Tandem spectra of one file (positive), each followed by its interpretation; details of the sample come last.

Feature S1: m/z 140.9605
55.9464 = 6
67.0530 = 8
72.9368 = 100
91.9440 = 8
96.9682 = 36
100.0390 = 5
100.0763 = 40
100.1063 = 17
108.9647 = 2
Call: Reads as inorganic or metal-containing ion. (p = 0.80). Retention time: 2083 s.

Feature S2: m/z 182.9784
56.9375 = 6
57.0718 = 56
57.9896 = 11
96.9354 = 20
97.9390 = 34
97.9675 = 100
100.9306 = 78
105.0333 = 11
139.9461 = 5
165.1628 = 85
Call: Reads as inorganic or metal-containing ion. A better scan would help confirm this. (p = 0.74). Retention time: 2309 s.

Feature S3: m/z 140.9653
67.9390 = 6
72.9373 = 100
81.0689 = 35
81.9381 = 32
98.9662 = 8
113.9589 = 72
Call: Reads as inorganic or metal-containing ion. A better scan would help confirm this. (p = 0.67). Retention time: 2097 s.

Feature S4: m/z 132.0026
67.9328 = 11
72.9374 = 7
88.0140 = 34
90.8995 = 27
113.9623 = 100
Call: Reads as inorganic or metal-containing ion. (p = 0.80). Retention time: 2144 s.

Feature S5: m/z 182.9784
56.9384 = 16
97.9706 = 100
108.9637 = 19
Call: Reads as inorganic or metal-containing ion. (p = 0.80). Retention time: 2160 s.

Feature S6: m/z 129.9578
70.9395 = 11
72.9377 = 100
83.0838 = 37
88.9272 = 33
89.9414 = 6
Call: Reads as inorganic or metal-containing ion. (p = 0.80). Retention time: 2169 s.

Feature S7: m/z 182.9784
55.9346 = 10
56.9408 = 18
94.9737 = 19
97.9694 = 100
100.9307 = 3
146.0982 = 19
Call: Reads as inorganic or metal-containing ion. (p = 0.80). Retention time: 2159 s.

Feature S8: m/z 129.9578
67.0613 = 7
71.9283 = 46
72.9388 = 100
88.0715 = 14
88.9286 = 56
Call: Probably not a sample metabolite as such: iron adduct ion, FeH2N4O+. (p = 0.74). Retention time: 2089 s.

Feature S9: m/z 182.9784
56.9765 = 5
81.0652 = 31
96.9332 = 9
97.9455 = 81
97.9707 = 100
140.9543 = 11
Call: Reads as inorganic or metal-containing ion. A better scan would help confirm this. (p = 0.75). Retention time: 2363 s.

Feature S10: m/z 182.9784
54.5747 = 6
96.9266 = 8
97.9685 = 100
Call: Reads as inorganic or metal-containing ion. A better scan would help confirm this. (p = 0.76). Retention time: 2177 s.

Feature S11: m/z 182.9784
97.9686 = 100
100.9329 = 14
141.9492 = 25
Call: Reads as inorganic or metal-containing ion. A better scan would help confirm this. (p = 0.76). Retention time: 2139 s.

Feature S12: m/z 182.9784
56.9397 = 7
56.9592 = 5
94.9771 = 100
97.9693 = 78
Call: Reads as inorganic or metal-containing ion. A better scan would help confirm this. (p = 0.75). Retention time: 2225 s.

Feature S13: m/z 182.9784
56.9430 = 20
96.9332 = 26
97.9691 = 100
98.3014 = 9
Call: Reads as inorganic or metal-containing ion. A better scan would help confirm this. (p = 0.77). Retention time: 2189 s.

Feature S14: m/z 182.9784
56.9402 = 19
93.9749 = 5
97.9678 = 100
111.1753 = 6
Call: Reads as inorganic or metal-containing ion. A better scan would help confirm this. (p = 0.77). Retention time: 2275 s.

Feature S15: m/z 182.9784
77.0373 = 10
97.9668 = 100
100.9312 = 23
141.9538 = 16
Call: Reads as inorganic or metal-containing ion. A better scan would help confirm this. (p = 0.74). Retention time: 2340 s.

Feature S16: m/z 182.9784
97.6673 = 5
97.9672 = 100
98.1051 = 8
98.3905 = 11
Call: Reads as inorganic or metal-containing ion. A better scan would help confirm this. (p = 0.58). Retention time: 2388 s.

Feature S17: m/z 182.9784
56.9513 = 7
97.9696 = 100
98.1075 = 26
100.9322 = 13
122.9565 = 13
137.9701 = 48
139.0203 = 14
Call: Reads as inorganic or metal-containing ion. A better scan would help confirm this. (p = 0.67). Retention time: 2122 s.

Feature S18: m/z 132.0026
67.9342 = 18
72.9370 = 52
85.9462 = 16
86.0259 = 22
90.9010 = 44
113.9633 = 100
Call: Reads as inorganic or metal-containing ion. (p = 0.80). Retention time: 2274 s.

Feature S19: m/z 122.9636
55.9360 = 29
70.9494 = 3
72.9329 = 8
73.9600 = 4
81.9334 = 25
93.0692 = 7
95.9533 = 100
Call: Reads as inorganic or metal-containing ion. A better scan would help confirm this. (p = 0.67). Retention time: 2085 s.

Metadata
Sample origin: Nocardia sp.
Acquired on: 6530A Q-TOF LC/MS
Study design: Extracts of environmental Streptomyces and Nocardia actinobacterial isolates from Mexico were profiled by LC-MS/MS for natural products discovery. The design is a survey of isolates without treatment groups.
Latitude and longitude as deposited: 26.59 N, 102.03 W
Strain: CC216A
Title: Mexican Actinobacterial Isolates
MassIVE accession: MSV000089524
